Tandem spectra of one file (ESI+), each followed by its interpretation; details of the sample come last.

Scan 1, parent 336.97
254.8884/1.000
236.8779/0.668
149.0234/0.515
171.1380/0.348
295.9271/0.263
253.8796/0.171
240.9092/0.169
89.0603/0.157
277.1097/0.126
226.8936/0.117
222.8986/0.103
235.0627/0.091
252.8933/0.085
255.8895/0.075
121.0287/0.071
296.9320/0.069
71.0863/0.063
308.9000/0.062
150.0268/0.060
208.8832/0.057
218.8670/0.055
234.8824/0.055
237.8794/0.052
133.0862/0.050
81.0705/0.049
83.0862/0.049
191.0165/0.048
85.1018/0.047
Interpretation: Low-mass fragments fit 89.0603 C4H9O2+, 71.0863 C5H11+. Retention time: 22.2 min.

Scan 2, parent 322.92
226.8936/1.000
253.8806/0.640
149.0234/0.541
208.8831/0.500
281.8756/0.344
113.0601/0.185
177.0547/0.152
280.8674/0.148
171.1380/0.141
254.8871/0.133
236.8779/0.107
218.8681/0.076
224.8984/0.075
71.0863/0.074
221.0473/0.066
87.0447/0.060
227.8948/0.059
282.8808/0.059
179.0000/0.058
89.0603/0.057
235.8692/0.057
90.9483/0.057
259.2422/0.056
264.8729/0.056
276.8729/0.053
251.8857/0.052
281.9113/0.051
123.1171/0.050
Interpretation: Low-mass fragments fit 113.0601 C6H9O2+, 89.0603 C4H9O2+, 87.0447 C4H7O2+, 71.0863 C5H11+. Retention time: 22.2 min.

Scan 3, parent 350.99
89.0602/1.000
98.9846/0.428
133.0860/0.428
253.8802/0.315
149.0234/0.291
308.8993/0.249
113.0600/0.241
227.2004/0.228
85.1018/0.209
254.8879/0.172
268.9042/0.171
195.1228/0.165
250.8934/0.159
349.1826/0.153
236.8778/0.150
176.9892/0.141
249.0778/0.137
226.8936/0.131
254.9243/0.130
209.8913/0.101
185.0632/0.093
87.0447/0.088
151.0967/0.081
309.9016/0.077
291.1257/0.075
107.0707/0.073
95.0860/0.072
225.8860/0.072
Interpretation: Low-mass fragments fit 113.0600 C6H9O2+, 107.0707 C4H11O3+, 95.0860 C7H11+, 89.0602 C4H9O2+, 87.0447 C4H7O2+, 85.1018 C6H13+. Retention time: 22.3 min.

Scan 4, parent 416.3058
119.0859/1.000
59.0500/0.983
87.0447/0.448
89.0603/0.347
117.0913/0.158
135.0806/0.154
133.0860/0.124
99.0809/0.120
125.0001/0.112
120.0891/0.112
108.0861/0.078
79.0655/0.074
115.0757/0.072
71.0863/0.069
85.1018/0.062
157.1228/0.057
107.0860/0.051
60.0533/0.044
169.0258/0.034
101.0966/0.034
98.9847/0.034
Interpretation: Low-mass fragments fit 157.1228 C9H17O2+, 135.0806 C9H11O+, 119.0859 C9H11+, 117.0913 C6H13O2+, 115.0757 C6H11O2+, 107.0860 C8H11+, 99.0809 C6H11O+, 89.0603 C4H9O2+, 87.0447 C4H7O2+, 85.1018 C6H13+, 71.0863 C5H11+. Retention time: 22.3 min.

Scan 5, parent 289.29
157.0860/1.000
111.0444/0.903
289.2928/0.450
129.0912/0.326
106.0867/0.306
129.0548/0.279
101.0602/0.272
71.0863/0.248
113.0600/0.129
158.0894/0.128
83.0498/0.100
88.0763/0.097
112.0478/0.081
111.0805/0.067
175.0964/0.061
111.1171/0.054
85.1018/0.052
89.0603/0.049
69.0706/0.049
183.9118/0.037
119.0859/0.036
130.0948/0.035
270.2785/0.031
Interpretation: Low-mass fragments fit 111.1171 C8H15+, 88.0763 C4H10NO+, 85.1018 C6H13+, 83.0498 C5H7O+, 71.0863 C5H11+. Retention time: 22.3 min.

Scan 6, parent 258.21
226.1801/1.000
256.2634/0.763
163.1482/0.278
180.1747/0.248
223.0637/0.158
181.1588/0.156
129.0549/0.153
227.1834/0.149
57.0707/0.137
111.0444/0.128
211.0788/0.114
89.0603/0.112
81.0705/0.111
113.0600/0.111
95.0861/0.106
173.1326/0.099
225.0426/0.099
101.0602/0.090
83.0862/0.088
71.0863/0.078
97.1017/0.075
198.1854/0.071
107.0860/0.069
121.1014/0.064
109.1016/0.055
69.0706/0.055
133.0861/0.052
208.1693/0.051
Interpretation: No confident match or formula. Retention time: 22.3 min.

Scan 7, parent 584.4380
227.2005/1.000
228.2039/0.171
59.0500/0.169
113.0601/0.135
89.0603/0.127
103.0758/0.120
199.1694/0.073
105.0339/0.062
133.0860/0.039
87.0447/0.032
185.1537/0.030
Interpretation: Low-mass fragments fit 113.0601 C6H9O2+, 103.0758 C5H11O2+, 89.0603 C4H9O2+, 59.0500 C3H7O+. Retention time: 22.3 min.

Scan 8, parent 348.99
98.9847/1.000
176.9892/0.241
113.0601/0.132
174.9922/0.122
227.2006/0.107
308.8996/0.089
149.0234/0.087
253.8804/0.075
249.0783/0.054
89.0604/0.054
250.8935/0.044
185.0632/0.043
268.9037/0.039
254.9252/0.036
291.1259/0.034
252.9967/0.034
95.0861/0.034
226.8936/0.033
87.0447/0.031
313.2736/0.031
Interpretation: Low-mass fragments fit 113.0601 C6H9O2+, 89.0604 C4H9O2+. Retention time: 22.3 min.

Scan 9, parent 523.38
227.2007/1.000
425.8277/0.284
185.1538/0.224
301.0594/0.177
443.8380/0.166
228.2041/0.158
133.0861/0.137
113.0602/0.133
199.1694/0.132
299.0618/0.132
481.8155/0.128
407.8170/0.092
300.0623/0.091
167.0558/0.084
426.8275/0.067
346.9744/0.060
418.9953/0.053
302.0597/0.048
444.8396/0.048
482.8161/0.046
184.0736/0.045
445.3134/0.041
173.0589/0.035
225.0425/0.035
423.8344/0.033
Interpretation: Low-mass fragments fit 113.0602 C6H9O2+. Retention time: 22.3 min.

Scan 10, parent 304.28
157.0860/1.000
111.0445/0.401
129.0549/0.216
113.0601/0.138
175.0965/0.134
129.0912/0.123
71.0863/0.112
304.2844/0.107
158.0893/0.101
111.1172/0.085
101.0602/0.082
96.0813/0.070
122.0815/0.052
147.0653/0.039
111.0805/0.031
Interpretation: Low-mass fragments fit 101.0602 C5H9O2+, 96.0813 C6H10N+, 71.0863 C5H11+. Retention time: 22.3 min.

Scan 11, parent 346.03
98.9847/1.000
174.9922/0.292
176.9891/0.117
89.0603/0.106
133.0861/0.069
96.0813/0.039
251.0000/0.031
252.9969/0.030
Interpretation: Low-mass fragments fit 89.0603 C4H9O2+. Retention time: 22.3 min.

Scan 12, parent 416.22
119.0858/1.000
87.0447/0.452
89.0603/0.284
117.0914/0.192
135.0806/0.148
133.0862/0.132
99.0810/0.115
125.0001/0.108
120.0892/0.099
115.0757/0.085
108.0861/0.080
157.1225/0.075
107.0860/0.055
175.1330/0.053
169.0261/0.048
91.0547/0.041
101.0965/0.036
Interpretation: Low-mass fragments fit 119.0858 C9H11+, 117.0914 C6H13O2+, 115.0757 C6H11O2+, 107.0860 C8H11+, 99.0810 C6H11O+, 89.0603 C4H9O2+, 87.0447 C4H7O2+. Retention time: 22.3 min.

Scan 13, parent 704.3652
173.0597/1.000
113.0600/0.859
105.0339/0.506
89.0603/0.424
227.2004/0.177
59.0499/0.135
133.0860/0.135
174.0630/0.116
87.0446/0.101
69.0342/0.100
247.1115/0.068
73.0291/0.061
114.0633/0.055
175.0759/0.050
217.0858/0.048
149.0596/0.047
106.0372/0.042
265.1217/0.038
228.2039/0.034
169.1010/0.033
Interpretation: Low-mass fragments fit 113.0600 C6H9O2+, 89.0603 C4H9O2+, 87.0446 C4H7O2+, 73.0291 C3H5O2+, 69.0342 C4H5O+, 59.0499 C3H7O+. Retention time: 22.4 min.

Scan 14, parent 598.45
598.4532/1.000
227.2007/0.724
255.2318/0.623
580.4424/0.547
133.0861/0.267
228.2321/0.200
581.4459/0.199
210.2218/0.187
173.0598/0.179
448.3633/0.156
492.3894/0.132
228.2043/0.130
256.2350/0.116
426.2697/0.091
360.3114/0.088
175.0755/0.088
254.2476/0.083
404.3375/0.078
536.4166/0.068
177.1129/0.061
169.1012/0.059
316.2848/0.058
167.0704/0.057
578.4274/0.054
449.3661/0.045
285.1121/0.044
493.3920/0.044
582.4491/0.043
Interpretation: Unknown. Retention time: 22.5 min.

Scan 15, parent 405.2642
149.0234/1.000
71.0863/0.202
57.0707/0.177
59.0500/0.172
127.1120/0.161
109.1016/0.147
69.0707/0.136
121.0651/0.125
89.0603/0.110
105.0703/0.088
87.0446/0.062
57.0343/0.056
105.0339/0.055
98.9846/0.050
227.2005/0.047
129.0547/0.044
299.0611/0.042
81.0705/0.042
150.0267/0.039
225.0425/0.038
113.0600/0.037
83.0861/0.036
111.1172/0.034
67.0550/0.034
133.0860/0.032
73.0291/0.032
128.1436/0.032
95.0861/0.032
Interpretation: Low-mass fragments fit 127.1120 C8H15O+, 121.0651 C8H9O+, 109.1016 C8H13+, 105.0703 C8H9+, 89.0603 C4H9O2+, 87.0446 C4H7O2+, 71.0863 C5H11+, 69.0707 C5H9+, 59.0500 C3H7O+, 57.0343 C3H5O+. Retention time: 22.5 min.

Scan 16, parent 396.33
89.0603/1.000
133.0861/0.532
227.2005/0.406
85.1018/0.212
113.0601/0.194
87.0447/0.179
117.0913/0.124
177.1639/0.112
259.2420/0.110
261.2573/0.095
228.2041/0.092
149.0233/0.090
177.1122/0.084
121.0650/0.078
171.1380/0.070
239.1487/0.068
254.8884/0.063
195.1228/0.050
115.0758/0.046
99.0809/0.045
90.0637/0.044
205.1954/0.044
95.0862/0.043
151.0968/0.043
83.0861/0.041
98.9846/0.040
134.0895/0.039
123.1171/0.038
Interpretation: Low-mass fragments fit 121.0650 C8H9O+, 117.0913 C6H13O2+, 113.0601 C6H9O2+, 89.0603 C4H9O2+, 87.0447 C4H7O2+, 85.1018 C6H13+. Retention time: 22.5 min.

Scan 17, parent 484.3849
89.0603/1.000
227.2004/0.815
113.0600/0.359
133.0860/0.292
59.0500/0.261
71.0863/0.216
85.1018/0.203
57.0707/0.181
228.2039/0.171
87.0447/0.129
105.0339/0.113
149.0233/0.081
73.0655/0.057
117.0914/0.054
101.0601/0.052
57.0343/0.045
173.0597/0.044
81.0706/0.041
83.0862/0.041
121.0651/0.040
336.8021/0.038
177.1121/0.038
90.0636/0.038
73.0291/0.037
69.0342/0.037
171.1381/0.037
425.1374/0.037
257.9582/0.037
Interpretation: Low-mass fragments fit 117.0914 C6H13O2+, 113.0600 C6H9O2+, 101.0601 C5H9O2+, 89.0603 C4H9O2+, 87.0447 C4H7O2+, 85.1018 C6H13+, 73.0655 C4H9O+, 71.0863 C5H11+, 59.0500 C3H7O+. Retention time: 22.5 min.

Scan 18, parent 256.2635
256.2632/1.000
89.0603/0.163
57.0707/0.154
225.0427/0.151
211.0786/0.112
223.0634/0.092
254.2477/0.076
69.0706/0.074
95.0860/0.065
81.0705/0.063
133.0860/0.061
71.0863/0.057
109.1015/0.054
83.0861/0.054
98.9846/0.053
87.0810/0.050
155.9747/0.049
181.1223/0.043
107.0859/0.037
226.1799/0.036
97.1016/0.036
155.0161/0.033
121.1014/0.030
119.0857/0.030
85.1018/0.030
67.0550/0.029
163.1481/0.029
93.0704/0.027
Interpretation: Low-mass fragments fit 97.1016 C7H13+, 87.0810 C5H11O+, 85.1018 C6H13+, 83.0861 C6H11+, 71.0863 C5H11+, 69.0706 C5H9+, 57.0707 C4H9+. Retention time: 22.5 min.

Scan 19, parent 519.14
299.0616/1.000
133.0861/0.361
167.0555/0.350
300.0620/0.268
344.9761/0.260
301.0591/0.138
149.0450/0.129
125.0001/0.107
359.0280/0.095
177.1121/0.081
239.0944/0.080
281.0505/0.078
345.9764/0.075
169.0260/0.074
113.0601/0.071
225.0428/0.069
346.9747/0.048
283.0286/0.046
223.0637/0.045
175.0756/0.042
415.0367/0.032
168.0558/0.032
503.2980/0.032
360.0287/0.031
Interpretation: Reads as siloxane background ion. (p = 0.95). Retention time: 22.5 min.

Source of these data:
Organism or sample type: Theonella swinhoei
Acquired on: Q Exactive
Study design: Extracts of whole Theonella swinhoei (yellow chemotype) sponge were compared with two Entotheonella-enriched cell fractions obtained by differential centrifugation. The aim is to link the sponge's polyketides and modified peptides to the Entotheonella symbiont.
Strain: yellow chemotype
Material: whole sponge
Study: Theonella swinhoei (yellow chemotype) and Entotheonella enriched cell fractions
